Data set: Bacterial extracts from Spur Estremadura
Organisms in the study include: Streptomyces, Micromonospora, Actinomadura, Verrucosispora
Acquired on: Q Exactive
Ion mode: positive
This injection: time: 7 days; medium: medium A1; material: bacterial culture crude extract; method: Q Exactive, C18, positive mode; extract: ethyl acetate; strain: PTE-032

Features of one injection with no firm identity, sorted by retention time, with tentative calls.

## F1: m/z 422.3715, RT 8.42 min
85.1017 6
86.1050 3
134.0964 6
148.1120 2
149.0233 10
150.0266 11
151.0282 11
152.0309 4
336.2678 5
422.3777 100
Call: Small ions: 148.1120 C10H14N+, 134.0964 C9H12N+, 85.1017 C6H13+.

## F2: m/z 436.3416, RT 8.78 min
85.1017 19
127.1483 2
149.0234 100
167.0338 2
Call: Likely Diisononyl phthalate, CC(C)CCCCCCOC(=O)c1ccccc1C(=O)OCCCCCCC(C)C or a close isomer (C26H42O4, [M+NH4]+). Class: Benzene and substituted derivatives.
Peak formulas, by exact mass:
- 149.0234 C8H5O3+
- 85.1017 C6H13+
Candidates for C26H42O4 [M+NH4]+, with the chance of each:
- Diisononyl phthalate, CC(C)CCCCCCOC(=O)c1ccccc1C(=O)OCCCCCCC(C)C, p=75%
- Bis(3,5,5-trimethylhexyl) phthalate, CC(CCOC(=O)c1ccccc1C(=O)OCCC(C)CC(C)(C)C)CC(C)(C)C, p=5%
- other, p=20%

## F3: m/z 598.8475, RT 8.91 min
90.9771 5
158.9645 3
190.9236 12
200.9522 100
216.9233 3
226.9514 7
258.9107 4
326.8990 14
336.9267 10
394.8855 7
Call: Likely inorganic or metal-containing ion.

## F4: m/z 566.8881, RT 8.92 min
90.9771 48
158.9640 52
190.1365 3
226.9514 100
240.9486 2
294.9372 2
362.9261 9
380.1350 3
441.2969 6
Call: Likely inorganic or metal-containing ion.

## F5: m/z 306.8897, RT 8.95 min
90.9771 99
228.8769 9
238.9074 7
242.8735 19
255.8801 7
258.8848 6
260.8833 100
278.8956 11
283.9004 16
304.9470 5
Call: Likely inorganic or metal-containing ion.

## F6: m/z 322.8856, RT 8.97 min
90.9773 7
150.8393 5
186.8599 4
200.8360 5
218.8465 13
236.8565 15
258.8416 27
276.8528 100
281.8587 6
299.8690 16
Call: Likely inorganic or metal-containing ion.

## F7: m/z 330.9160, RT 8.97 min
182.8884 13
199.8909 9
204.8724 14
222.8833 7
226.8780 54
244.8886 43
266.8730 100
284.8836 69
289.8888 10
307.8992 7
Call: Likely inorganic or metal-containing ion.

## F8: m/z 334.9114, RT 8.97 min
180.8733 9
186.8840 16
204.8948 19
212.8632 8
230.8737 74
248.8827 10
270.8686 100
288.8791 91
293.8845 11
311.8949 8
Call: Likely inorganic or metal-containing ion.

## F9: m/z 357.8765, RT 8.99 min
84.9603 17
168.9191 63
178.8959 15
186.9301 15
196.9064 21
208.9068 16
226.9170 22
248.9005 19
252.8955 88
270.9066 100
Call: Likely inorganic or metal-containing ion.

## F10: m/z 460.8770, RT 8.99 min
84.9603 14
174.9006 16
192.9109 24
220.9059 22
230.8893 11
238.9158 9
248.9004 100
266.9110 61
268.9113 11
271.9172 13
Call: Likely inorganic or metal-containing ion.

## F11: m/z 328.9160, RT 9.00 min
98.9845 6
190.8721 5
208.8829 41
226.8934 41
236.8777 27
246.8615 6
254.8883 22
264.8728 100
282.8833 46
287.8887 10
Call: Likely inorganic or metal-containing ion.

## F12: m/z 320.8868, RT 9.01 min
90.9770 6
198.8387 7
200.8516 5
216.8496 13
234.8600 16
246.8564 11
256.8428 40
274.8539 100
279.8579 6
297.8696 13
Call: Likely inorganic or metal-containing ion.

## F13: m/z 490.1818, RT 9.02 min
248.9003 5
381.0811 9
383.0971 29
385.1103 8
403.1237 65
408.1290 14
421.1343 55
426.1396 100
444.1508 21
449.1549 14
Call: Likely metal adduct ion.

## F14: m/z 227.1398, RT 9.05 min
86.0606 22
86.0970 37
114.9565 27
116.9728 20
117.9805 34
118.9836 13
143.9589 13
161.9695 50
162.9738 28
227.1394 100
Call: The ion is C11H19N2O3+. Some main peaks are unassigned, so the spectrum may be mixed.

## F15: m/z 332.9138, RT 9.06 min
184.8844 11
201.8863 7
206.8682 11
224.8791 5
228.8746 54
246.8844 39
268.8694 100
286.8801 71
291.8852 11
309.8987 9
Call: Likely inorganic or metal-containing ion.

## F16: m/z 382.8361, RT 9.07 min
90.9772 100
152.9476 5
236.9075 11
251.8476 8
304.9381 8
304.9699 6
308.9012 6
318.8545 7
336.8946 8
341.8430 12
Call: Likely inorganic or metal-containing ion.

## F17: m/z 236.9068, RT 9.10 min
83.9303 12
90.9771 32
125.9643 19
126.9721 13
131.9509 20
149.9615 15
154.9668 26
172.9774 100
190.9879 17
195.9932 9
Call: Likely inorganic or metal-containing ion.

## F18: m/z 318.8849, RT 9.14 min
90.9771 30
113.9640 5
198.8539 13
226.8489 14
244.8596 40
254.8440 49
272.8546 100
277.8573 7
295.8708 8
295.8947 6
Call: Likely inorganic or metal-containing ion.

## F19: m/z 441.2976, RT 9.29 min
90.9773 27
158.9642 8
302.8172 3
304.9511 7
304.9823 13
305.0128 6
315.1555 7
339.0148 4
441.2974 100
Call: The ion is C26H42NaO4+. This scan alone may not settle the call.

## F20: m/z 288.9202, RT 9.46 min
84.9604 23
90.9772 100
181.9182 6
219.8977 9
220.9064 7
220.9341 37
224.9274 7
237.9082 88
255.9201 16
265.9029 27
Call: Likely inorganic or metal-containing ion.

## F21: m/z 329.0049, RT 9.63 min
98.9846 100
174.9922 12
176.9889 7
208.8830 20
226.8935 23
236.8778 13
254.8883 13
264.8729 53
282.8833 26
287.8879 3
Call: Likely inorganic or metal-containing ion.

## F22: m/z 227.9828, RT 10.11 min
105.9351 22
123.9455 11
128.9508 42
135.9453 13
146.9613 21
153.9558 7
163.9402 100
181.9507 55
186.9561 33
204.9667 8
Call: Likely inorganic or metal-containing ion.

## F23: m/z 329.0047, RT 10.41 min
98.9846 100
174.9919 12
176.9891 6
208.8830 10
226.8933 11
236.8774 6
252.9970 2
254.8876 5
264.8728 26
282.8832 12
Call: Likely inorganic or metal-containing ion.

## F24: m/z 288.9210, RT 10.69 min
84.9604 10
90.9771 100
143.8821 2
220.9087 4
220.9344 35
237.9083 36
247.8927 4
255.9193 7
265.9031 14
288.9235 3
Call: Likely inorganic or metal-containing ion.

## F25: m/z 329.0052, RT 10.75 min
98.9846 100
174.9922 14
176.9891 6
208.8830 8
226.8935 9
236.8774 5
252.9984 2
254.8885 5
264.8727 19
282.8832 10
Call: Likely inorganic or metal-containing ion.

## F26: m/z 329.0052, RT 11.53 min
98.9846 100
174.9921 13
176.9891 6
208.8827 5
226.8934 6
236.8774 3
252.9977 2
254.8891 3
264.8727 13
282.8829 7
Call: Likely inorganic or metal-containing ion.
